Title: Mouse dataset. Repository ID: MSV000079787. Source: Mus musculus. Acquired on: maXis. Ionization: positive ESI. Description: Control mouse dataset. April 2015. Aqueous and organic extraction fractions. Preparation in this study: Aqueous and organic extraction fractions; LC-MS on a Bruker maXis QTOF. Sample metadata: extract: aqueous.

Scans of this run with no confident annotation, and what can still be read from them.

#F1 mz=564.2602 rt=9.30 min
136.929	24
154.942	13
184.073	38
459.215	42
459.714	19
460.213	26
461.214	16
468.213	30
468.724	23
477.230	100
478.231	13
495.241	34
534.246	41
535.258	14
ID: Losses from the precursor: CH2O to 534.246. No confident formula. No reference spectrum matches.

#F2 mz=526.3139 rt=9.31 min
98.984	6	H4O4P+
106.050	2
109.099	2
124.999	4
155.010	18	C3H8O5P+
173.020	11	C3H10O6P+
184.073	88
185.076	6
267.267	4	C18H35O+
341.305	100	C21H41O3+ (loss of C3H8NO6P)
342.308	23
343.312	3
354.299	14	C21H40NO3+ (loss of C3H9O6P)
421.271	5	C21H42O6P+ (loss of C3H7NO3)
ID: Tentatively the lipid LPS 18:0 (C24H48NO9P, [M+H]+).

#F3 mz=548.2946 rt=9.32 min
146.982	33
184.072	37
195.001	22	C3H9NaO6P+
207.998	36
341.303	100	C21H41O3+
342.309	32
443.252	33
461.264	78
462.266	22
477.227	13
478.231	12
487.282	31
488.282	16
548.293	35	precursor
ID: Tentatively the lipid LPS 18:0 (C24H48NO9P, [M+Na]+).

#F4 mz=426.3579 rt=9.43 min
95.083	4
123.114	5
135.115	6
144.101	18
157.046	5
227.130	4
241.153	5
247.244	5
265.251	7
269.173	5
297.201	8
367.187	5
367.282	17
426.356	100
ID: The ion is C25H48NO4+.

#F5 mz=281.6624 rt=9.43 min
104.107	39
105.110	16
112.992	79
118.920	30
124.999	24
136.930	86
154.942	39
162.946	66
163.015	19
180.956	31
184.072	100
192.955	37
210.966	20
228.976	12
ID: Reads as inorganic or metal-containing ion. A better scan would help confirm this.

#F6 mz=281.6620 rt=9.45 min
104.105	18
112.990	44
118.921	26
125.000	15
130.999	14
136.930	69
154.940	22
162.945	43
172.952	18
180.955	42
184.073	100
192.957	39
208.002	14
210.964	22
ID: Reads as inorganic or metal-containing ion. A better scan would help confirm this.

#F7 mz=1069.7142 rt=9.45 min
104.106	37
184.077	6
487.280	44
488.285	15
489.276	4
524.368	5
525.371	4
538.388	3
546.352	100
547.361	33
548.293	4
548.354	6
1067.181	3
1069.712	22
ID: The ion is C52H108N2NaO14P2+. Much of the strong signal is not assigned to this ion.

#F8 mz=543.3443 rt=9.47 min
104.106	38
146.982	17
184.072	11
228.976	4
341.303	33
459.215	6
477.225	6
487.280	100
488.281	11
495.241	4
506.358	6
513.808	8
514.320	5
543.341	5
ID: Losses from the precursor: C4H8 to 487.280. Low-mass fragments fit 104.106 C5H14NO+. Commonly read as 104.106 (choline), though other structures fit. No confident formula. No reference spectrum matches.

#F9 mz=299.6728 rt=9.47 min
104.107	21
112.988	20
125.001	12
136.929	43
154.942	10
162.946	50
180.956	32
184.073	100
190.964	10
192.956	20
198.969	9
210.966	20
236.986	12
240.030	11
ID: Reads as inorganic or metal-containing ion.

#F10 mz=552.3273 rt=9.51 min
98.983	7	H4O4P+
109.099	6
125.003	12
155.010	10	C3H8O5P+
173.021	10
184.073	100
185.077	10
264.962	6
367.319	25	C23H43O3+ (loss of C3H8NO6P)
368.321	9
380.311	6
442.779	6
506.302	8
524.356	6
ID: Ion formula probably C26H51NO9P+.
Structure candidates for C26H50NO9P [M+H]+, most likely first: CCCCCCCCC=CCCCCCCCC(=O)OCC(COCC)OP(=O)(O)OCC(N)C(=O)O, p=0.20 | none of these, p=0.80

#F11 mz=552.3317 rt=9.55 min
95.091	11
98.985	14
104.107	15	C5H14NO+
137.133	15
155.006	14
173.021	16
184.072	100
254.973	11
293.297	13
367.318	29	C23H43O3+ (loss of C3H8NO6P)
368.324	20
411.347	15	C25H47O4+ (loss of CH4NO5P)
418.118	11
550.390	13
ID: Ion formula probably C26H51NO9P+. A better scan would help confirm this.

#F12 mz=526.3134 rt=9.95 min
98.983	18	H4O4P+
104.107	12	C5H14NO+
111.119	8
155.011	10
173.022	20
184.073	100
185.075	12
340.295	8
341.304	100	C21H41O3+ (loss of C3H8NO6P)
342.305	15
421.278	8
465.336	12
506.358	10
524.370	18
ID: Tentatively the lipid LPS 18:0 (C24H48NO9P, [M+H]+).

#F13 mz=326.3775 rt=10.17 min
137.940	1
138.132	1
162.958	1
170.194	1
177.056	1
182.976	1
184.205	5	C12H26N+ (loss of C10H22)
186.221	26	C12H28N+ (loss of C10H20)
187.223	4
192.990	1
200.936	1
257.966	1
279.175	1
326.377	100	precursor
ID: Tentatively Didecyl-dimethylammonium, CCCCCCCCCC[N+](C)(C)CCCCCCCCCC or a related isomer (C22H48N, [M]+).
Structure candidates for C22H48N [M]+, most likely first: Didecyl-dimethylammonium, CCCCCCCCCC[N+](C)(C)CCCCCCCCCC, p=0.58 | none of these, p=0.42

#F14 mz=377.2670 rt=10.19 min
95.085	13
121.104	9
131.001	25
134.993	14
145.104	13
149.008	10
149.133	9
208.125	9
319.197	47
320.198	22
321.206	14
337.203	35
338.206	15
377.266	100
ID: Ion formula probably C23H37O4+. Much of the strong signal is not assigned to this ion.

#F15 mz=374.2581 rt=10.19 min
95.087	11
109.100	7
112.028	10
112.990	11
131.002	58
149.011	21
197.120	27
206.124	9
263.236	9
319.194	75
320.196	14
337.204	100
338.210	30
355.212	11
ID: Low-mass fragments fit 109.100 C8H13+. No confident formula. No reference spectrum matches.

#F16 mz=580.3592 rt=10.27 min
95.087	28
155.009	48	C3H8O5P+
173.018	20
184.071	94
193.194	20	C14H25+
229.121	19	C15H17O2+
285.181	15	C12H30O5P+
321.315	22	C22H41O+
395.349	100	C25H47O3+ (loss of C3H8NO6P)
396.358	27
408.352	24
475.320	20
495.319	19
531.338	16
ID: Ion formula probably C28H55NO9P+. Likely class: Glycerophospholipids.

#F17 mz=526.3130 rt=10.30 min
98.984	18	H4O4P+
104.107	13	C5H14NO+
155.010	14	C3H8O5P+
173.019	13	C3H10O6P+
184.074	32
285.176	10
285.273	13
319.193	12
337.200	11
339.304	12
341.304	100	C21H41O3+ (loss of C3H8NO6P)
342.308	34
343.312	10
421.267	11	C21H42O6P+ (loss of C3H7NO3)
ID: Tentatively the lipid LPS 18:0 (C24H48NO9P, [M+H]+).

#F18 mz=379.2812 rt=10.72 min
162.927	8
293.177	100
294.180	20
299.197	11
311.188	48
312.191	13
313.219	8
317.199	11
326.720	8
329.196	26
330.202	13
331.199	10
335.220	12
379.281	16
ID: Ion formula probably C23H39O4+. A better scan would help confirm this.

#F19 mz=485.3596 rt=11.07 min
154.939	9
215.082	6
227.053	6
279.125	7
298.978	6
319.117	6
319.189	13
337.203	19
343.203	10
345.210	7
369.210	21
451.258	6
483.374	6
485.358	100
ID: Tentative formulas, best first: C26H49N2O6+ 0.17. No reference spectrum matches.

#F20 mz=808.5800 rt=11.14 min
146.982	44	C2H5NaO4P+
184.072	100
185.074	12
448.219	10
477.251	10
603.526	23
604.537	12
625.510	36
626.519	12	C35H74NNaO4P+ (loss of C9H10O4)
627.515	12
749.507	26	C41H75NaO8P+ (loss of C3H9N)
750.514	21	C41H76NaO8P+•
806.568	18
808.583	44	precursor
ID: Ion formula probably C44H84NNaO8P+.

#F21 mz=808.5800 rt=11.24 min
146.981	100	C2H5NaO4P+
184.074	44
295.194	22
313.206	26
331.214	19
603.531	38
604.540	22
625.513	76
626.516	35
627.516	12
749.507	71	C41H75NaO8P+ (loss of C3H9N)
750.514	34	C41H76NaO8P+•
806.565	17
808.580	86	precursor
ID: The ion is C44H84NNaO8P+. Likely class: Glycerophospholipids.

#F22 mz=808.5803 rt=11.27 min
146.981	100	C2H5NaO4P+
184.073	37
313.206	12
331.215	10
603.529	21
604.531	13
625.515	54
626.517	18
627.526	9
629.475	10
749.505	35	C41H75NaO8P+ (loss of C3H9N)
750.515	20	C41H76NaO8P+•
751.518	10	C41H77NaO8P+ (loss of C3H7N)
808.579	73	precursor
ID: Likely the lipid PC 36:2 (C44H84NO8P, [M+Na]+). A better scan would help confirm this.

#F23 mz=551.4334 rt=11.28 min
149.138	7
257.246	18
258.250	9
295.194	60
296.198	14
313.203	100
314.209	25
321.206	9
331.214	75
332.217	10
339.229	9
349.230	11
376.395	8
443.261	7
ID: Low-mass fragments fit 149.138 C5H17N4O+. No confident formula. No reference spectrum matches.

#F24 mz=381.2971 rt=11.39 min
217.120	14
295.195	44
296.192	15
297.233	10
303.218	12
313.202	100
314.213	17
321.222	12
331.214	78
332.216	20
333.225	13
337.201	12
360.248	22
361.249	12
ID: No confident formula. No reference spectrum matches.

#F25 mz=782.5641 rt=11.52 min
146.981	100	C2H5NaO4P+
184.073	54
577.518	31
578.518	20
597.482	11
598.484	9
599.499	42
600.500	17
721.477	13
723.490	45	C39H73NaO8P+ (loss of C3H9N)
724.495	21
725.497	7
780.544	10
782.563	74	precursor
ID: Likely the lipid PC 34:1 (C42H82NO8P, [M+Na]+).

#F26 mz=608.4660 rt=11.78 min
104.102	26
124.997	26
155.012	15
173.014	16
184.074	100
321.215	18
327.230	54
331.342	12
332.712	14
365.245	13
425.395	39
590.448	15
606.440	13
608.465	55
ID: Likely formula C32H66NO7P ([M+H]+, ion C32H67NO7P+).

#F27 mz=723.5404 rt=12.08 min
146.976	15
184.072	35
243.130	15
301.298	13
436.287	15
438.439	16
500.515	16
540.474	100
541.475	20
551.499	14
664.468	54	C36H68NNaO6P+ (loss of C3H9N)
665.467	31
666.448	21
723.533	39	precursor
ID: Likely the lipid SM 34:2;O2 (C39H77N2O6P, [M+Na]+).

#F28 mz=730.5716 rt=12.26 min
184.073	100
195.006	12
314.283	15	C22H36N+
337.272	12	C21H37O3+
339.291	33	C24H37N+•
340.292	13
383.284	10
414.736	10
516.831	10
532.213	10
582.307	11
723.193	12
727.149	10
728.508	13
ID: Ion formula probably C41H81NO7P+.

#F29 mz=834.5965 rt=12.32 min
125.000	11	C2H6O4P+
146.982	14	C4H4O4P+
184.072	100
185.074	11
283.014	13	C15H8O4P+
577.502	9
649.517	19
651.531	16
652.534	13
740.686	9
769.604	10
773.500	10
832.578	12
834.603	16	precursor
ID: Likely formula C48H84NO8P ([M+H]+, ion C48H85NO8P+).
